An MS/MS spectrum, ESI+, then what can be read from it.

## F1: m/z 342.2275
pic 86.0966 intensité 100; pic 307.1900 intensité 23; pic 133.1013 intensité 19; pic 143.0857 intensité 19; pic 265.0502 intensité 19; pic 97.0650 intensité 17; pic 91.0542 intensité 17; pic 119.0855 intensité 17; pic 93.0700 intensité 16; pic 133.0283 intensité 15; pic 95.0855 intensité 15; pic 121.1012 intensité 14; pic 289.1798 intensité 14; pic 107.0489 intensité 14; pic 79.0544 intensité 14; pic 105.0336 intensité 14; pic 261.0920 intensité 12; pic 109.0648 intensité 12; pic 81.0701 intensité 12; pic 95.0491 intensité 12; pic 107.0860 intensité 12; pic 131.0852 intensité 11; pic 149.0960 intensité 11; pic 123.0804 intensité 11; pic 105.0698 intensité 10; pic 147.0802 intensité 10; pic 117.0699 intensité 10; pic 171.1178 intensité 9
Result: Tentative composition C18H32NO5+. (p = 0.68). RT = 3.7 min.
Peak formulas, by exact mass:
  79.0544 C6H7+
  81.0701 C6H9+
  86.0966 C5H12N+
  91.0542 C7H7+
  93.0700 C7H9+
  95.0491 C6H7O+
  95.0855 C7H11+
  97.0650 C6H9O+
  105.0336 C7H5O+
  105.0698 C8H9+
  107.0489 C7H7O+
  107.0860 C8H11+
  109.0648 C7H9O+
  117.0699 C9H9+
  119.0855 C9H11+
  121.1012 C9H13+
  131.0852 C10H11+
  133.0283 C8H5O2+
  133.1013 C10H13+
  143.0857 C11H11+
  147.0802 C10H11O+
  149.0960 C10H13O+
  171.1178 C13H15+
  289.1798 C18H25O3+
  307.1900 C18H27O4+

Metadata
Source: Marinobacter
MS platform: Q Exactive
Preparation in this study: C18 reversed-phase UHPLC on a Thermo Q Exactive, positive polarity data-dependent MS/MS.
Treatment: iron 3 mM
Dataset: Bacterial inhibitory zone exp 20190118
